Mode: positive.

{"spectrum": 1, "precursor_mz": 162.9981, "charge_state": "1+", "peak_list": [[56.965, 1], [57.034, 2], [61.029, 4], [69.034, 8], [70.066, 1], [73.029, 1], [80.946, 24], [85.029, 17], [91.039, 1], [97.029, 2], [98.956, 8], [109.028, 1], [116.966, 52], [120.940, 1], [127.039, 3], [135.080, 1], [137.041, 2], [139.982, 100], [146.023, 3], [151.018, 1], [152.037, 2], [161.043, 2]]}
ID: Reads as inorganic or metal-containing ion. This scan alone may not settle the call. (p = 0.78). Elutes at 1.8 min.

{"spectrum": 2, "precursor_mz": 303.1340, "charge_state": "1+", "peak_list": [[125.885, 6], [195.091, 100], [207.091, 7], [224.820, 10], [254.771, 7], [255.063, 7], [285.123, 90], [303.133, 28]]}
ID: Tentatively Aspergillspin B, OCC(O)C(O)CC(O)c1nccc2c1[nH]c1ccccc12 (C16H18N2O4, [M+H]+). (p = 0.53). Elutes at 1.8 min.
Peak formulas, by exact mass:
303.133 C16H19N2O4+ (precursor)
285.123 C16H17N2O3+ (loss of H2O)
195.091 C13H11N2+ (loss of C3H8O4)
Structure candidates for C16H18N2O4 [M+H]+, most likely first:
Aspergillspin B, OCC(O)C(O)CC(O)c1nccc2c1[nH]c1ccccc12, p=0.53
none of these, p=0.47

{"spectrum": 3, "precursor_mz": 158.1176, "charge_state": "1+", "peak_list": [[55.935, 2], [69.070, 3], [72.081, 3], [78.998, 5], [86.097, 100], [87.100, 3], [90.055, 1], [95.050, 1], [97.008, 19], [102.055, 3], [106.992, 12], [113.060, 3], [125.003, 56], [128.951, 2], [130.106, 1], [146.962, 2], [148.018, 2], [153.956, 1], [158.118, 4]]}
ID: Ion C8H16NO2+, likely [M+H]+ of C8H15NO2; structure open. This scan alone may not settle the call. (p = 0.83). Elutes at 1.8 min.
Peak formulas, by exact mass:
158.118 C8H16NO2+ (precursor)
86.097 C5H12N+ (loss of C3H4O2)

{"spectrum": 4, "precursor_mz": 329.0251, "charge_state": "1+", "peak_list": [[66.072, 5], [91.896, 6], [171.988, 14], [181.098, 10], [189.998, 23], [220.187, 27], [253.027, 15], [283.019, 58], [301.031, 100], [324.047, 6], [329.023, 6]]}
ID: Mass differences fit CO to 301.031, CH2O2 to 283.019. Ranked ion formulas (unconfirmed): C11H9N2O10+ (57% of fragment height). The first would be C11H8N2O10 as [M+H]+. Assuming C11H9N2O10+: fragment formulas: 301.031 C10H9N2O9+, 283.019 C10H7N2O8+, 189.998 C5H4NO7+. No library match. Elutes at 1.9 min.

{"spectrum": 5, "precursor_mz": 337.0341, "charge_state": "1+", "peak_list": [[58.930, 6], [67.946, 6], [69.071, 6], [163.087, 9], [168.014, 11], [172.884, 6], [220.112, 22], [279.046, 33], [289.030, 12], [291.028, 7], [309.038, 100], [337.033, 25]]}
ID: Ranked ion formulas (unconfirmed): C10H13N2O9S+ (66% of fragment height). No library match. Elutes at 1.9 min.

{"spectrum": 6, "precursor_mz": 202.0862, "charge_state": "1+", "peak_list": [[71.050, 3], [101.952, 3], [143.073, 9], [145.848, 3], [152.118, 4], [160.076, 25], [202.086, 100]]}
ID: Best ion formula, uncertain: C12H12NO2+. (p = 0.71). Elutes at 1.9 min.
Peak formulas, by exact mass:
202.086 C12H12NO2+ (precursor)
160.076 C10H10NO+ (loss of C2H2O)
143.073 C10H9N+•
71.050 C4H7O+ (loss of C8H5NO)
Structure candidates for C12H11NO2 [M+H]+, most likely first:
CC(=O)Nc1cccc2ccc(O)cc12, p=0.17
none of these, p=0.83

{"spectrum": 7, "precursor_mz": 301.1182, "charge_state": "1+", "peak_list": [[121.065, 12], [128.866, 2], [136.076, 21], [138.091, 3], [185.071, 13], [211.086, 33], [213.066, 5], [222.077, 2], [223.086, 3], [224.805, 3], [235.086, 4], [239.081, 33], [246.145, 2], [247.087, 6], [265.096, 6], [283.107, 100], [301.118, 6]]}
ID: Tentatively 3,4,5-trihydroxy-1-(9H-pyrido[3,4-b]indol-1-yl)pentan-1-one, O=C(CC(O)C(O)CO)c1nccc2c1[nH]c1ccccc12 (C16H16N2O4, [M+H]+). Class: Harmala alkaloids. (p = 0.63). Elutes at 2.0 min.
Peak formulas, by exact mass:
301.118 C16H17N2O4+ (precursor)
283.107 C16H15N2O3+ (loss of H2O)
247.087 C16H11N2O+ (loss of 3 H2O)
239.081 C14H11N2O2+ (loss of C2H6O2)
213.066 C12H9N2O2+ (loss of C4H8O2)
211.086 C13H11N2O+ (loss of C3H6O3)
185.071 C11H9N2O+ (loss of C5H8O3)
136.076 C8H10NO+ (loss of C8H7NO3)
121.065 C8H9O+ (loss of C8H8N2O3)
Structure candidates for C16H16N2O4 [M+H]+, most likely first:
3,4,5-trihydroxy-1-(9H-pyrido[3,4-b]indol-1-yl)pentan-1-one, O=C(CC(O)C(O)CO)c1nccc2c1[nH]c1ccccc12, p=0.63
3,4,5-trihydroxy-2-(9H-pyrido[3,4-b]indol-1-yl)pentanal, O=CC(c1nccc2c1[nH]c1ccccc12)C(O)C(O)CO, p=0.03
none of these, p=0.34

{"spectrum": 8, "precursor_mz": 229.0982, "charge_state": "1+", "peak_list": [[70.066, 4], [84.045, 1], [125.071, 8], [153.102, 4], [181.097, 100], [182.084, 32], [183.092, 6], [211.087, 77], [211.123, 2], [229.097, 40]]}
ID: Ion C13H13N2O2+, likely [M+H]+ of C13H12N2O2; structure open. (p = 0.85). Elutes at 2.0 min.
Peak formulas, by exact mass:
229.097 C13H13N2O2+ (precursor)
211.087 C13H11N2O+ (loss of H2O)
183.092 C12H11N2+ (loss of CH2O2)
182.084 C12H10N2+•
125.071 C6H9N2O+ (loss of C7H4O)

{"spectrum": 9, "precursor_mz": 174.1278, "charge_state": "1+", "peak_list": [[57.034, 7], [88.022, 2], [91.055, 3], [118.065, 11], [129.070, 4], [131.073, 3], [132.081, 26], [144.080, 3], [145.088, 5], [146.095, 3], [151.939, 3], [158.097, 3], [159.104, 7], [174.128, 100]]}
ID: Likely 2,2,4-Trimethyl-1,2-dihydroquinoline, CC1=CC(C)(C)Nc2ccccc21 (C12H15N, [M+H]+). (p = 0.73). Elutes at 2.0 min.
Peak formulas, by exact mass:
174.128 C12H16N+ (precursor)
159.104 C11H13N+•
158.097 C11H12N+ (loss of CH4)
145.088 C10H11N+•
144.080 C10H10N+ (loss of C2H6)
132.081 C9H10N+ (loss of C3H6)
131.073 C9H9N+•
129.070 C10H9+ (loss of C2H7N)
118.065 C8H8N+ (loss of C4H8)
91.055 C7H7+ (loss of C5H9N)
Structure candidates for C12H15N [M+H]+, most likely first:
2,2,4-Trimethyl-1,2-dihydroquinoline, CC1=CC(C)(C)Nc2ccccc21, p=0.73
none of these, p=0.27

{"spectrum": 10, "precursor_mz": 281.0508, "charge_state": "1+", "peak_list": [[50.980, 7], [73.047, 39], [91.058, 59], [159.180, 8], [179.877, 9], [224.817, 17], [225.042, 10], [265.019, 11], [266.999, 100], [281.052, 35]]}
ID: Reads as siloxane background ion. (p = 0.95). Elutes at 2.0 min.

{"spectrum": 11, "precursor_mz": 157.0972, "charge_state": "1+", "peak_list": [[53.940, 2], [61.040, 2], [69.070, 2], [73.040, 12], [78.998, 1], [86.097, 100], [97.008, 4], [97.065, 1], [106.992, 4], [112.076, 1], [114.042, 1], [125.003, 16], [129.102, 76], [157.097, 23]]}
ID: Ion C7H13N2O2+, likely [M+H]+ of C7H12N2O2; structure open. (p = 0.73). Elutes at 2.0 min.
Peak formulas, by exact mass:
157.097 C7H13N2O2+ (precursor)
129.102 C6H13N2O+ (loss of CO)
86.097 C5H12N+ (loss of C2HNO2)
73.040 C2H5N2O+ (loss of C5H8O)
Structure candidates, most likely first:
5-isobutylhydantoin, CC(C)CC1NC(=O)NC1=O as [M+H]+, p=0.14
5-butan-2-ylimidazolidine-2,4-dione, CCC(C)C1NC(=O)NC1=O as [M+H]+, p=0.05
CC(C)CC(NC(N)=O)C(=O)O as [M+H-H2O]+, p=0.04
none of these, p=0.77

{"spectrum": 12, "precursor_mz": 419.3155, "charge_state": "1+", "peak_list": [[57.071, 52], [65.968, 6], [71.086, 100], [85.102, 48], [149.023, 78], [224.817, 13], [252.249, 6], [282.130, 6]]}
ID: Ion C26H43O4+, likely [M+H]+ of C26H42O4; structure open. Class: Benzene and substituted derivatives. (p = 0.97). Elutes at 2.1 min.
Peak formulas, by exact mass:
149.023 C8H5O3+
85.102 C6H13+
71.086 C5H11+
57.071 C4H9+
Structure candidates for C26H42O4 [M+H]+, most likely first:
Diisononyl phthalate, CC(C)CCCCCCOC(=O)c1ccccc1C(=O)OCCCCCCC(C)C, p=0.30
Bis(3,5,5-trimethylhexyl) phthalate, CC(CCOC(=O)c1ccccc1C(=O)OCCC(C)CC(C)(C)C)CC(C)(C)C, p=0.05
bis(2,4-dimethylheptyl) benzene-1,2-dicarboxylate, CCCC(C)CC(C)COC(=O)c1ccccc1C(=O)OCC(C)CC(C)CCC, p=0.03
none of these, p=0.62

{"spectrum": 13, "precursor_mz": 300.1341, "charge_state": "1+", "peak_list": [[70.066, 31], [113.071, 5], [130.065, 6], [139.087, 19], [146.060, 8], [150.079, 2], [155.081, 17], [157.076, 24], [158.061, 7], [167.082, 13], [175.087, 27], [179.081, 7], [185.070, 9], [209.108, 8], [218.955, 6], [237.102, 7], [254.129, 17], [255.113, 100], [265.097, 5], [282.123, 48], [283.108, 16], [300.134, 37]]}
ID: [M+H]+ of C16H17N3O3; a weak lead is O=C1C2CC3(O)c4ccccc4NC3N2C(=O)C2CCCN12 or something close to it. (p = 0.50). Elutes at 2.1 min.
Peak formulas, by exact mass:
300.134 C16H18N3O3+ (precursor)
283.108 C16H15N2O3+ (loss of NH3)
282.123 C16H16N3O2+ (loss of H2O)
265.097 C16H13N2O2+ (loss of H2O + NH3)
255.113 C15H15N2O2+ (loss of CH3NO)
254.129 C15H16N3O+ (loss of CH2O2)
237.102 C15H13N2O+ (loss of CH5NO2)
209.108 C14H13N2+ (loss of C2H5NO3)
185.070 C11H9N2O+ (loss of C5H9NO2)
179.081 C9H11N2O2+ (loss of C7H7NO)
175.087 C10H11N2O+ (loss of C6H7NO2)
167.082 C8H11N2O2+ (loss of C8H7NO)
158.061 C10H8NO+ (loss of C6H10N2O2)
157.076 C10H9N2+ (loss of C6H9NO3)
155.081 C7H11N2O2+ (loss of C9H7NO)
146.060 C9H8NO+ (loss of C7H10N2O2)
139.087 C7H11N2O+ (loss of C9H7NO2)
130.065 C9H8N+ (loss of C7H10N2O3)
113.071 C5H9N2O+ (loss of C11H9NO2)
70.066 C4H8N+
Structure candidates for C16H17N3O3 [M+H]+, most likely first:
O=C1C2CC3(O)c4ccccc4NC3N2C(=O)C2CCCN12, p=0.50
O=C1C(CC23OC2Nc2ccccc23)N=C(O)C2CCCN12 (in silico), p=0.04
none of these, p=0.46

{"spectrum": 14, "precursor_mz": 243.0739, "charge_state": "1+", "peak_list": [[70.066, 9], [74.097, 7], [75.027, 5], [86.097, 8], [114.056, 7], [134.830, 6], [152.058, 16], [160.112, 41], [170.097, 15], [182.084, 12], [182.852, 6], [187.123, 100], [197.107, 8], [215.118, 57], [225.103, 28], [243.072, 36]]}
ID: No confident formula. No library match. Elutes at 2.1 min.

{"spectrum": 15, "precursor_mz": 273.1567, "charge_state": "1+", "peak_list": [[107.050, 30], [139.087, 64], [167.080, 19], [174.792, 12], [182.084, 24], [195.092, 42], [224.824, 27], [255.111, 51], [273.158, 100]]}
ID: Composition C14H22N2NaO2+; not identified further. Another ion of the same compound would help confirm this. Elutes at 2.1 min.

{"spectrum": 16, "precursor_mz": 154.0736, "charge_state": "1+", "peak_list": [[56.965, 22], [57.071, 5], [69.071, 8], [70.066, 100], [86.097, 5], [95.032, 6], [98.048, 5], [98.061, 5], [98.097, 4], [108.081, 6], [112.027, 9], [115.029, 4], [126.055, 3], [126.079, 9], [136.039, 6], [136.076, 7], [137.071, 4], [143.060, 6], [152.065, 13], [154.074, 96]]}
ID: By mass alone: 108.081 C7H10N+. No confident formula. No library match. Elutes at 2.2 min.

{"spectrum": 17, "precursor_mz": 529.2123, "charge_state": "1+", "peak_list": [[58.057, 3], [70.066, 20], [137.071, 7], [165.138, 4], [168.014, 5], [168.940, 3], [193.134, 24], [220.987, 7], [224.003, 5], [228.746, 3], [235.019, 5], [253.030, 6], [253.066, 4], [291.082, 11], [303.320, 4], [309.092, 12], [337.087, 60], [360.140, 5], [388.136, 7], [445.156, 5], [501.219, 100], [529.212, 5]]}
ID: Mass differences fit CO to 501.219. By mass alone: 137.071 C7H9N2O+. No confident formula. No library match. Elutes at 2.2 min.

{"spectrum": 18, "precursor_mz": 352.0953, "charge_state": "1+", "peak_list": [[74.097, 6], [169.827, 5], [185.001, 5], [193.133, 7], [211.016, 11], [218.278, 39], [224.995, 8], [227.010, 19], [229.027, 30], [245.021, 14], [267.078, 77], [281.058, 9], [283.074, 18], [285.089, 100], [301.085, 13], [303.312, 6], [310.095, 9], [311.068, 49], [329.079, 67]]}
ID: Likely iron adduct ion: FeC14H22N3O4+. This scan alone may not settle the call. (p = 0.87). Elutes at 2.2 min.

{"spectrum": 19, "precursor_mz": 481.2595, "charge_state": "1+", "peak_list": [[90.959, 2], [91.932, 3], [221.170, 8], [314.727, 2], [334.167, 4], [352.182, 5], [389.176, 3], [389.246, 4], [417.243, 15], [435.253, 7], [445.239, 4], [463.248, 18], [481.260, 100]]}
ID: Mass differences fit 2 H2O to 445.239, CH2O2 to 435.253. No confident formula. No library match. Elutes at 2.2 min.

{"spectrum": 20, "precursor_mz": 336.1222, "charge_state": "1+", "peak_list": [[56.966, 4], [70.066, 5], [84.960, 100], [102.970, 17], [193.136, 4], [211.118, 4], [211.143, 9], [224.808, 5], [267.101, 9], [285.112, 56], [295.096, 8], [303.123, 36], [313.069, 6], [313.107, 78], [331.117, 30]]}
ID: Likely calcium adduct ion: CaC14H22N3O4+. (p = 0.66). Elutes at 2.2 min.

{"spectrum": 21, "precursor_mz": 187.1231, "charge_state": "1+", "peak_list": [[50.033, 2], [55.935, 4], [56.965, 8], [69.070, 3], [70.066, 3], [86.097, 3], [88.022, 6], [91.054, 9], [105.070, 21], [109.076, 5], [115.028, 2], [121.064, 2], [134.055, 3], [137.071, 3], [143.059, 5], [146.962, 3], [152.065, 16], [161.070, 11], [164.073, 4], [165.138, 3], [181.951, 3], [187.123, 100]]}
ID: Composition C12H15N2+; not identified further. This scan alone may not settle the call. Elutes at 2.2 min.

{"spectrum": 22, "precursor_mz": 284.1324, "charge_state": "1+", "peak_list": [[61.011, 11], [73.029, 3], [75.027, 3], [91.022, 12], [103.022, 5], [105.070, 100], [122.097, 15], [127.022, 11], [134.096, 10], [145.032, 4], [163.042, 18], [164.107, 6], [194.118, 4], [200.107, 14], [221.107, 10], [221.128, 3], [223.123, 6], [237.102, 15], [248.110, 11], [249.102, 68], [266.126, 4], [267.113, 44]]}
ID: Ion C14H22NO3S+, likely [M+H]+ of C14H21NO3S; structure open. (p = 0.84). Elutes at 2.2 min.
Peak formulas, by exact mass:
248.110 C14H18NOS+ (loss of 2 H2O)
200.107 C13H14NO+ (loss of CH8O2S)
164.107 C10H14NO+ (loss of C4H8O2S)
163.042 C6H11O3S+ (loss of C8H11N)
134.096 C9H12N+ (loss of C5H10O3S)
127.022 C6H7OS+ (loss of C8H15NO2)
122.097 C8H12N+ (loss of C6H10O3S)
105.070 C8H9+ (loss of C6H13NO3S)
103.022 C4H7OS+ (loss of C10H15NO2)
91.022 C3H7OS+ (loss of C11H15NO2)
61.011 C2H5S+

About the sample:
Species: Bacillus subtilis
Acquired on: Q Exactive HF
Preparation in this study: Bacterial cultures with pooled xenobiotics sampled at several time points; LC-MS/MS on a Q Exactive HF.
Treatment: control (no xenobiotics)
Method: Q Exactive HF
Time: time point 7
Study: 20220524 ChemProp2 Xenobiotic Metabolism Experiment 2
